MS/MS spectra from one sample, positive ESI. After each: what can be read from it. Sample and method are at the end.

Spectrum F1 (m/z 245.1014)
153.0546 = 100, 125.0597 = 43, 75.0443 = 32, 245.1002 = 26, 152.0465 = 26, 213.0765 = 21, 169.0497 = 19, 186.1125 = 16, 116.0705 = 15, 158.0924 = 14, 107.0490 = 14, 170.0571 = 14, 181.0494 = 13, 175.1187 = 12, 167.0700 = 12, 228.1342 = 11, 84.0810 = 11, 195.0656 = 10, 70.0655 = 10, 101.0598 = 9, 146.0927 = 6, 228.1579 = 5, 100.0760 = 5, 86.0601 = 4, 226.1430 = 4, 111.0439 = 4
Losses from the precursor: CH4O to 213.0765. Small ions: 153.0546 C8H9O3+, 125.0597 C7H9O2+, 75.0443 C3H7O2+. Elutes at 25 s.

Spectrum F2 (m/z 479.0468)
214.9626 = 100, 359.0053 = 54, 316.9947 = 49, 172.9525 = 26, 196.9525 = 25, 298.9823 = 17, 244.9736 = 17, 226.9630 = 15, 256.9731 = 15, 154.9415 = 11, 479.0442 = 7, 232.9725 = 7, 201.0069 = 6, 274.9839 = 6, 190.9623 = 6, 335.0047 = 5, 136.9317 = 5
Reads as inorganic or metal-containing ion. Confidence 0.80. Elutes at 19 s.

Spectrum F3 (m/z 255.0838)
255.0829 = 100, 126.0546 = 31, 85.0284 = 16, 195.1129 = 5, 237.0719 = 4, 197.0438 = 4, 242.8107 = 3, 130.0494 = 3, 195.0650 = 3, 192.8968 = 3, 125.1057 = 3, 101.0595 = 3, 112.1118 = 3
Ion formula probably C10H16NaO6+. This ion alone may not settle the call. Elutes at 26 s.

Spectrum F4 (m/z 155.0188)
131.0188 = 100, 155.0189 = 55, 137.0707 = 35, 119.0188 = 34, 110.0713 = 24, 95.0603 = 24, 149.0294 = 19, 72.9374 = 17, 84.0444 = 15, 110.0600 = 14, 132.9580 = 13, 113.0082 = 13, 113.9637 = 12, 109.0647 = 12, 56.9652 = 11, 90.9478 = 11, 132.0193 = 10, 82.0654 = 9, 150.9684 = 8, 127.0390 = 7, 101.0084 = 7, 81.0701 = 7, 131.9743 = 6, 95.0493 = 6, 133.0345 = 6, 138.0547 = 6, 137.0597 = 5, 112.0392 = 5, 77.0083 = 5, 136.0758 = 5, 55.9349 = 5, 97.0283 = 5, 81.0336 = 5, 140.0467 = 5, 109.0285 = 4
Losses from the precursor: C2H2O to 113.0082. Small ions: 84.0444 C4H6NO+. Elutes at 21 s.

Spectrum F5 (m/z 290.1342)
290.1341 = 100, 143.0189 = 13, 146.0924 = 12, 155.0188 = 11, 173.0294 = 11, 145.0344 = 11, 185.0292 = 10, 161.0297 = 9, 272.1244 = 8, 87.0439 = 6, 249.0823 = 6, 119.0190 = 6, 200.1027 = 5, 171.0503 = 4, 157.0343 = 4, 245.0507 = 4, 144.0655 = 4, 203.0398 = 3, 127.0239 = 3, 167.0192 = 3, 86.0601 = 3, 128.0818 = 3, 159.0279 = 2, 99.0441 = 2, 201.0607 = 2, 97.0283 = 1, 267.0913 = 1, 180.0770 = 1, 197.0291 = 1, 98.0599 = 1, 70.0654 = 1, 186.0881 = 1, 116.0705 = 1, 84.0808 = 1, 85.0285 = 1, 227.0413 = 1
Ion formula C11H20N3O6+; adduct and structure open. A better scan would help confirm this. Elutes at 20 s.

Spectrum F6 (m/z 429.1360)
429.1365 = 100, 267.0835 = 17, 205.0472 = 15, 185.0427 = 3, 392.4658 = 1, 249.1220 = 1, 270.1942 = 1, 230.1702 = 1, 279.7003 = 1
[M+Na]+ of C17H26O11; a weak lead is COc1cc(C(O)C(O)CO)cc(OC)c1OC1OC(CO)C(O)C(O)C1O or something close to it. Class: Organooxygen compounds. Confidence 0.67. Elutes at 21 s.
Chance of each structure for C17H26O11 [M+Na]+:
- COc1cc(C(O)C(O)CO)cc(OC)c1OC1OC(CO)C(O)C(O)C1O 67%
- none of these 33%

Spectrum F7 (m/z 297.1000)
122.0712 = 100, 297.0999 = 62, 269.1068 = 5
Fragment formulas: 269.1068 C11H17N4O2S+, 122.0712 C6H8N3+. Ion formula probably C12H17N4O3S+. Confidence 0.78. Elutes at 25 s.

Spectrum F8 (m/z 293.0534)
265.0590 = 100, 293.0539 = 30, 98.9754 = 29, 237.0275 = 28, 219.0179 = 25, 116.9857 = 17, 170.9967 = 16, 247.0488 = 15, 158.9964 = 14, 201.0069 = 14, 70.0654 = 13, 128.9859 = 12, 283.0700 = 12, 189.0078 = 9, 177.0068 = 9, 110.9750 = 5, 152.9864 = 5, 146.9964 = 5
Reads as calcium adduct ion (CaC9H17O8+). Confidence 0.96. Elutes at 23 s.

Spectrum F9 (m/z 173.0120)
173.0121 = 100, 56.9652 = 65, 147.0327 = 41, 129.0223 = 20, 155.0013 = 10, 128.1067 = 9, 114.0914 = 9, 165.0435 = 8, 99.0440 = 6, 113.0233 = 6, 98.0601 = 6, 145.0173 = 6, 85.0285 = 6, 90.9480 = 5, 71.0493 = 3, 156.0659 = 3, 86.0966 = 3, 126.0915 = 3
Reads as calcium adduct ion (CaC5H9O4+). Confidence 0.63. Elutes at 27 s.

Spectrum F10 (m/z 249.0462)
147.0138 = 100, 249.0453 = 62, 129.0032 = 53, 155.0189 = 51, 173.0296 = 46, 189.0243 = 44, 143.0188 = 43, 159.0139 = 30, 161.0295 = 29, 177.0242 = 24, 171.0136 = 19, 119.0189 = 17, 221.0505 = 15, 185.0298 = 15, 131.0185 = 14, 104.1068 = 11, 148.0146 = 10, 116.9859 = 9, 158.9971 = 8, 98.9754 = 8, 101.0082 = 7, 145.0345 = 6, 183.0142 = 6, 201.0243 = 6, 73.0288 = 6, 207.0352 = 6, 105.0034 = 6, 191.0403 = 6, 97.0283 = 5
Losses from the precursor: CO to 221.0505, C2H4O2 to 189.0243, CH2O2 + H2O to 185.0298. Small ions: 97.0283 C5H5O2+. Elutes at 19 s.

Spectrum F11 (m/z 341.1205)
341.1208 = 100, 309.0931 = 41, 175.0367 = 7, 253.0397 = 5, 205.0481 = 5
Ion formula probably C14H22NaO8+. Elutes at 27 s.

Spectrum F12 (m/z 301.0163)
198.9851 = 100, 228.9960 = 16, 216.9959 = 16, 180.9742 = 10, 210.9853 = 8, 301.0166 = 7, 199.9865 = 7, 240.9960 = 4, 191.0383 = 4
Ranked ion formulas (unconfirmed): C9H10NaO10+ 0.67; C15H9O5S+ 0.32. The first would be C9H10O10 as [M+Na]+. If C9H10NaO10+: fragments: 228.9960 C6H6NaO8+, 216.9959 C5H6NaO8+, 198.9851 C5H4NaO7+. Elutes at 18 s.

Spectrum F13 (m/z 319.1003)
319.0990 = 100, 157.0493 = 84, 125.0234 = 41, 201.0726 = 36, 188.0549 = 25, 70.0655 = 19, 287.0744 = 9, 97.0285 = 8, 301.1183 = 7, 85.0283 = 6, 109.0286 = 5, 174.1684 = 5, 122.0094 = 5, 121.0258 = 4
Losses from the precursor: CH4O to 287.0744. Small ions: 157.0493 C7H9O4+, 125.0234 C6H5O3+, 70.0655 C4H8N+. Often a marker: 70.0655 (proline immonium); isomers are possible. Elutes at 25 s.

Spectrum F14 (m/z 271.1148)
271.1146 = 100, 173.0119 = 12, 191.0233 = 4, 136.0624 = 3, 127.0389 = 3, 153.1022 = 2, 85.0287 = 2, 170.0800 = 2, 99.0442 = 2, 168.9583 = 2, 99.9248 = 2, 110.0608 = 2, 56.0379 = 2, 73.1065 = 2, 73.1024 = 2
Small ions: 153.1022 C8H13N2O+, 99.0442 C5H7O2+, 85.0287 C4H5O2+. Elutes at 26 s.

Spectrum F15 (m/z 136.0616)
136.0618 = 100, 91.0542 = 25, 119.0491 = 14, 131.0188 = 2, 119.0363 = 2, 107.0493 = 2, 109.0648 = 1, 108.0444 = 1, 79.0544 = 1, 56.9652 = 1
Ion formula C5H6N5+; adduct and structure open. Elutes at 21 s.

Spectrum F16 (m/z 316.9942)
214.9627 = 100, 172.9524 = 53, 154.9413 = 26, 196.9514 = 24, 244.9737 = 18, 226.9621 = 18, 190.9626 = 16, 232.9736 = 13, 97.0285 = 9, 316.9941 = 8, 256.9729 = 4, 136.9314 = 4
Reads as inorganic or metal-containing ion. Confidence 0.80. Elutes at 19 s.

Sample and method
Source: Homo sapiens
MS platform: Q Exactive
Preparation in this study: Stool extracted with ethanol-water (9:1); reverse-phase C18 LC-MS/MS on a Q Exactive, positive electrospray mode, 5 uL injection.
Sample metadata: extract: ethanol-water (9:1); material: stool; time: visit 2; treatment: baseline (normal sleep); method: C18 reverse phase, positive mode, Q Exactive
Dataset: ONR Primary - Stool
Tags: metabolomics, GNPS, Humans, Sleep
MassIVE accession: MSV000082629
